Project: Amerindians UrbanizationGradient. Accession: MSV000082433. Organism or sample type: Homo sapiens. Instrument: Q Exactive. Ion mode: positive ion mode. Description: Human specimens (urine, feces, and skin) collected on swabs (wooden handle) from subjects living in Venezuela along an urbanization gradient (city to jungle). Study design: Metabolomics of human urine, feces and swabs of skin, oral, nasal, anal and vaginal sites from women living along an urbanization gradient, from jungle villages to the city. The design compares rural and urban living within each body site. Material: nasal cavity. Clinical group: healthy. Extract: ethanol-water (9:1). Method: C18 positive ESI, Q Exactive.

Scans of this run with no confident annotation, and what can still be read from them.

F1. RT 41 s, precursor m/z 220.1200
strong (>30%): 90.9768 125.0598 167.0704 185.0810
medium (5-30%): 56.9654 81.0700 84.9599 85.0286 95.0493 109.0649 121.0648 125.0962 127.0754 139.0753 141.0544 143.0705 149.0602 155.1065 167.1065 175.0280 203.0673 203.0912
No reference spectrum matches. No formula scored well. By mass alone: 143.0705 C7H11O3+, 85.0286 C4H5O2+, 81.0700 C6H9+.

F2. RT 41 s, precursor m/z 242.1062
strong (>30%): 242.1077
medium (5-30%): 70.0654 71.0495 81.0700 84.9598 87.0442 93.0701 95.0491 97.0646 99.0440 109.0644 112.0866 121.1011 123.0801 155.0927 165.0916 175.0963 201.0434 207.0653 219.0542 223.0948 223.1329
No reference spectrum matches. No formula scored well. By mass alone: 155.0927 C6H11N4O+, 112.0866 C5H10N3+, 93.0701 C7H9+, 81.0700 C6H9+, 71.0495 C4H7O+, 70.0654 C4H8N+. Often a marker: 70.0654 (proline immonium); isomers are possible.

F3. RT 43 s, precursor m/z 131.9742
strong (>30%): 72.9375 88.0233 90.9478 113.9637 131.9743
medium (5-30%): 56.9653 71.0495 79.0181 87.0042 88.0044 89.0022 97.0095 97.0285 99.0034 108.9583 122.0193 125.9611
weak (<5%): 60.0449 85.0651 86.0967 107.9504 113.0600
Reads as iron adduct ion (FeC2H6NO2+). (p = 0.97)

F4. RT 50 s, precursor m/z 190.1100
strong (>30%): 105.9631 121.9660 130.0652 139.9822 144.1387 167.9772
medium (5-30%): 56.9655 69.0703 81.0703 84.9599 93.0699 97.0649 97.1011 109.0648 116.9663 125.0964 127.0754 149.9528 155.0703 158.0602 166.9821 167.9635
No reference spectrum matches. No formula scored well. By mass alone: 130.0652 C9H8N+, 97.1011 C7H13+, 81.0703 C6H9+, 69.0703 C5H9+. Often a marker: 130.0652 (indole methylene); isomers are possible.

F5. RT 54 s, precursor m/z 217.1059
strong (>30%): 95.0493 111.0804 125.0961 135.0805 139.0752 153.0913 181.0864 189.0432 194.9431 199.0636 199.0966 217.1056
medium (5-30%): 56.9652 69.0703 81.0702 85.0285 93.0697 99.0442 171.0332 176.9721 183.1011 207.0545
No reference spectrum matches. No formula scored well. Precursor loses H2O to 199.0966. By mass alone: 99.0442 C5H7O2+, 95.0493 C6H7O+, 93.0697 C7H9+, 85.0285 C4H5O2+, 81.0702 C6H9+, 69.0703 C5H9+.

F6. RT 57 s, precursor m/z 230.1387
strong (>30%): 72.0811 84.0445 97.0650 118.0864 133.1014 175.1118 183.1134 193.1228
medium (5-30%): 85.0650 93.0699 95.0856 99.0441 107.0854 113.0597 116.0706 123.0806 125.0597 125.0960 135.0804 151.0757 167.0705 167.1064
Ion formula C11H20NO4+; adduct and structure open. (p = 0.96).
Peak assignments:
167.1064 C10H15O2+
167.0705 C9H11O3+
151.0757 C9H11O2+
125.0597 C7H9O2+
118.0864 C5H12NO2+
116.0706 C5H10NO2+
113.0597 C6H9O2+
107.0854 C8H11+
99.0441 C5H7O2+
97.0650 C6H9O+
95.0856 C7H11+
93.0699 C7H9+
85.0650 C5H9O+
84.0445 C4H6NO+
72.0811 C4H10N+

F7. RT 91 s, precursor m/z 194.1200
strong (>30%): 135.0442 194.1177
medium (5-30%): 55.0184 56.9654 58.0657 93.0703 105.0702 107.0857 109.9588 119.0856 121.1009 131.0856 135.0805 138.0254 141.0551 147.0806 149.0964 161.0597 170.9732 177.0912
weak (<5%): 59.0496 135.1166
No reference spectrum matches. No formula scored well. By mass alone: 59.0496 C3H7O+, 58.0657 C3H8N+, 55.0184 C3H3O+.

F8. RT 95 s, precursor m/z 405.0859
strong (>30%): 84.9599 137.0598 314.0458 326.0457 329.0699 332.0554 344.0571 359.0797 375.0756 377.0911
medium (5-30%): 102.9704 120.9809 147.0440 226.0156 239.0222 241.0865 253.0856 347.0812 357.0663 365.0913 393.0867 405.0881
Likely metal adduct ion. (p = 0.55)

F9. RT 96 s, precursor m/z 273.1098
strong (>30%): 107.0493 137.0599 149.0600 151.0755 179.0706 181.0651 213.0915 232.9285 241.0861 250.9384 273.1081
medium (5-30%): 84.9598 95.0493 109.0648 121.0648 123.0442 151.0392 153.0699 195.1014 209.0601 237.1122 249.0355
Best ion formula, uncertain: C14H18NaO4+. Another ion of the same compound would help confirm this. (p = 0.56).
Peak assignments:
273.1081 C14H18NaO4+ precursor
237.1122 C13H17O4+
213.0915 C14H13O2+
195.1014 C11H15O3+
181.0651 C13H9O+
179.0706 C10H11O3+
153.0699 C12H9+
151.0755 C9H11O2+
151.0392 C8H7O3+
149.0600 C9H9O2+
137.0599 C8H9O2+
123.0442 C7H7O2+
121.0648 C8H9O+
109.0648 C7H9O+
107.0493 C7H7O+
95.0493 C6H7O+

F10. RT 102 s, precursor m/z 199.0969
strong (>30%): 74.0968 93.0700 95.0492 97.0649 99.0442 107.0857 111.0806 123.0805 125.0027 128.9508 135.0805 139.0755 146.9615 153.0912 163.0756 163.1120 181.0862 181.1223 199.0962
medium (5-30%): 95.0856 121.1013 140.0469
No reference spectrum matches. No formula scored well. Precursor loses H2O to 181.0862, 2 H2O to 163.0756, CH2O2 to 153.0912, C2H4O2 to 139.0755. By mass alone: 111.0806 C7H11O+, 107.0857 C8H11+, 99.0442 C5H7O2+, 97.0649 C6H9O+, 95.0856 C7H11+, 95.0492 C6H7O+, 93.0700 C7H9+.

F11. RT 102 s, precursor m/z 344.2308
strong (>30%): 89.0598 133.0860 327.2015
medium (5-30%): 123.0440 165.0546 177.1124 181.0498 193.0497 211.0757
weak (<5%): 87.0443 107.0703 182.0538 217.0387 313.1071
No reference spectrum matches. No formula scored well. By mass alone: 89.0598 C4H9O2+. Often a marker: 89.0598 (polyethylene glycol unit); isomers are possible.

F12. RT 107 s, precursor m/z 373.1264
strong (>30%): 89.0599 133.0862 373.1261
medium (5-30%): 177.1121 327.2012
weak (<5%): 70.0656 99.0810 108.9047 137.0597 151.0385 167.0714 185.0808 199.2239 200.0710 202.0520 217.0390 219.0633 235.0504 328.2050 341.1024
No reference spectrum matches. No formula scored well. By mass alone: 99.0810 C6H11O+, 89.0599 C4H9O2+, 70.0656 C4H8N+. Often a marker: 89.0599 (polyethylene glycol unit); isomers are possible.

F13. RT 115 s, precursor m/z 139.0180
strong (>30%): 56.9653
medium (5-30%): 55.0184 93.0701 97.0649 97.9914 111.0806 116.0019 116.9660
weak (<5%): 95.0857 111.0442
Reads as calcium adduct ion (CaC4H7N2O+). (p = 0.79)

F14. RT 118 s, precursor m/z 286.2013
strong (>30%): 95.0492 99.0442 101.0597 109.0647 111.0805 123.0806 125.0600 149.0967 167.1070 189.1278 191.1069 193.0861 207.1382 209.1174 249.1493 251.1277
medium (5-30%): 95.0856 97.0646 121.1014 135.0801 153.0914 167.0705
Likely formula C15H24O4 ([M+NH4]+, ion C15H28NO4+). (p = 0.77).
Peak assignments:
209.1174 C12H17O3+
207.1382 C13H19O2+
191.1069 C12H15O2+
189.1278 C13H17O+
167.1070 C10H15O2+
153.0914 C9H13O2+
149.0967 C10H13O+
125.0600 C7H9O2+
111.0805 C7H11O+
109.0647 C7H9O+
101.0597 C5H9O2+
99.0442 C5H7O2+
97.0646 C6H9O+
95.0856 C7H11+
95.0492 C6H7O+

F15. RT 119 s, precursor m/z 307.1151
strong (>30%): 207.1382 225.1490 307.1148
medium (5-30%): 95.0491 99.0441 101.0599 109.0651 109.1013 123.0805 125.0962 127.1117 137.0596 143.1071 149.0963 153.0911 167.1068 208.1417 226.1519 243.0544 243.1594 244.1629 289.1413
Best ion formula, uncertain: C14H20NaO6+. Another ion of the same compound would help confirm this. (p = 0.79).
Peak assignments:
307.1148 C14H20NaO6+ precursor
167.1068 C10H15O2+
153.0911 C9H13O2+
149.0963 C10H13O+
143.1071 C8H15O2+
137.0596 C8H9O2+
127.1117 C8H15O+
109.1013 C8H13+
109.0651 C7H9O+
101.0599 C5H9O2+
99.0441 C5H7O2+
95.0491 C6H7O+

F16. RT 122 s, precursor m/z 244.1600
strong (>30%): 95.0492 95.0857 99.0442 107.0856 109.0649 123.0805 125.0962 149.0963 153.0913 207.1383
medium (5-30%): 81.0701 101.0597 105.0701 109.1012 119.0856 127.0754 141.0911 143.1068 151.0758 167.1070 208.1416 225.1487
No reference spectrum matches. No formula scored well.

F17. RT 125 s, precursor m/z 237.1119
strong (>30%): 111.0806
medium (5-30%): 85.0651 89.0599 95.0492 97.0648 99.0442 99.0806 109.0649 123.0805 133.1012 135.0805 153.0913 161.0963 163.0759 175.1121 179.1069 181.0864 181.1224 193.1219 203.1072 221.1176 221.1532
Ion formula C13H17O4+; adduct and structure open. This scan alone may not settle the call. (p = 0.97).
Peak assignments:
193.1219 C12H17O2+
181.1224 C11H17O2+
181.0864 C10H13O3+
179.1069 C11H15O2+
175.1121 C12H15O+
163.0759 C10H11O2+
161.0963 C11H13O+
153.0913 C9H13O2+
111.0806 C7H11O+
109.0649 C7H9O+
99.0806 C6H11O+
99.0442 C5H7O2+
97.0648 C6H9O+
95.0492 C6H7O+
89.0599 C4H9O2+
85.0651 C5H9O+

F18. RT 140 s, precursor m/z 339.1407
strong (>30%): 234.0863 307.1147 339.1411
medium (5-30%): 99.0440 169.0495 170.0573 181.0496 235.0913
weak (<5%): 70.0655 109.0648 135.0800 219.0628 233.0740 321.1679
Best ion formula, uncertain: C15H24NaO7+. (p = 0.75).
Peak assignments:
339.1411 C15H24NaO7+ precursor
307.1147 C14H20NaO6+
234.0863 C11H15NaO4+•
181.0496 C9H9O4+
169.0495 C8H9O4+
99.0440 C5H7O2+

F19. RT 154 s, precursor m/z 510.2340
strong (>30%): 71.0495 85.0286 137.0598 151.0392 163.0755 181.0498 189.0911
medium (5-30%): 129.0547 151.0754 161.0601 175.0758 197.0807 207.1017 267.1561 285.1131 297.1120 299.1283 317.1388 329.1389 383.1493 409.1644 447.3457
Tentatively Massonianoside B, COc1cc(C2Oc3c(O)cc(CCCO)cc3C2CO)ccc1OC1OC(C)C(O)C(O)C1O or a related isomer (C25H32O10, [M+NH4]+). (p = 0.51).
Peak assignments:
409.1644 C24H25O6+
383.1493 C22H23O6+
329.1389 C19H21O5+
317.1388 C18H21O5+
299.1283 C18H19O4+
285.1131 C17H17O4+
207.1017 C12H15O3+
197.0807 C10H13O4+
189.0911 C12H13O2+
181.0498 C9H9O4+
175.0758 C11H11O2+
163.0755 C10H11O2+
161.0601 C10H9O2+
151.0754 C9H11O2+
151.0392 C8H7O3+
137.0598 C8H9O2+
129.0547 C6H9O3+
85.0286 C4H5O2+
71.0495 C4H7O+
Chance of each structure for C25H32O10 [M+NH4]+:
Massonianoside B, COc1cc(C2Oc3c(O)cc(CCCO)cc3C2CO)ccc1OC1OC(C)C(O)C(O)C1O (51%)
COc1cc(C2Oc3cc(CCCO)ccc3OC2COC2OC(C)C(O)C(O)C2O)ccc1O (5%)
COc1cc(C2Oc3c(O)cc(CCCO)cc3C2COC2OC(C)C(O)C(O)C2O)ccc1O (4%)
not listed (40%)

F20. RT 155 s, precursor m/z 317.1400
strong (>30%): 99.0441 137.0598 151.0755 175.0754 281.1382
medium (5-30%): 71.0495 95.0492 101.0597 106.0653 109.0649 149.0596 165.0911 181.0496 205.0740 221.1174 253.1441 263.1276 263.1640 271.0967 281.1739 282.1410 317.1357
Likely formula C18H20O5 ([M+H]+, ion C18H21O5+). (p = 0.89).
Peak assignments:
317.1357 C18H21O5+ precursor
271.0967 C16H15O4+
263.1276 C15H19O4+
221.1174 C13H17O3+
181.0496 C9H9O4+
175.0754 C11H11O2+
165.0911 C10H13O2+
151.0755 C9H11O2+
149.0596 C9H9O2+
137.0598 C8H9O2+
109.0649 C7H9O+
101.0597 C5H9O2+
99.0441 C5H7O2+
95.0492 C6H7O+
71.0495 C4H7O+

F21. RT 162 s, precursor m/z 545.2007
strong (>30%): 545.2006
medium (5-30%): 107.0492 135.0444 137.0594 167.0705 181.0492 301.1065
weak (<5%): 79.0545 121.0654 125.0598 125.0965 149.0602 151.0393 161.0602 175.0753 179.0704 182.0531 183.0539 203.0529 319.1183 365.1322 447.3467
Likely formula C26H34O11 ([M+Na]+, ion C26H34NaO11+). This scan alone may not settle the call. (p = 0.79).
Peak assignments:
545.2006 C26H34NaO11+ precursor
319.1183 C17H19O6+
203.0529 C6H12NaO6+
181.0492 C9H9O4+
179.0704 C10H11O3+
175.0753 C11H11O2+
167.0705 C9H11O3+
161.0602 C10H9O2+
151.0393 C8H7O3+
149.0602 C9H9O2+
137.0594 C8H9O2+
135.0444 C8H7O2+
125.0598 C7H9O2+
121.0654 C8H9O+
107.0492 C7H7O+
79.0545 C6H7+

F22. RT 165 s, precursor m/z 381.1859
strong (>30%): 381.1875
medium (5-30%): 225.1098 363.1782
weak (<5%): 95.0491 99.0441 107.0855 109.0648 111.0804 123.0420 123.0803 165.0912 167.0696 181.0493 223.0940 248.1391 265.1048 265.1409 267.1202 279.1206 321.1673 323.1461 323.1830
Likely formula C18H30O7 ([M+Na]+, ion C18H30NaO7+). (p = 0.77).
Peak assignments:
381.1875 C18H30NaO7+ precursor
363.1782 C18H28NaO6+
323.1830 C16H28NaO5+
323.1461 C15H24NaO6+
321.1673 C16H26NaO5+
279.1206 C13H20NaO5+
267.1202 C12H20NaO5+
265.1409 C13H22NaO4+
265.1048 C12H18NaO5+
225.1098 C10H18NaO4+
223.0940 C10H16NaO4+
181.0493 C9H9O4+
167.0696 C9H11O3+
165.0912 C10H13O2+
123.0420 C5H8NaO2+
111.0804 C7H11O+
109.0648 C7H9O+
107.0855 C8H11+
99.0441 C5H7O2+
95.0491 C6H7O+
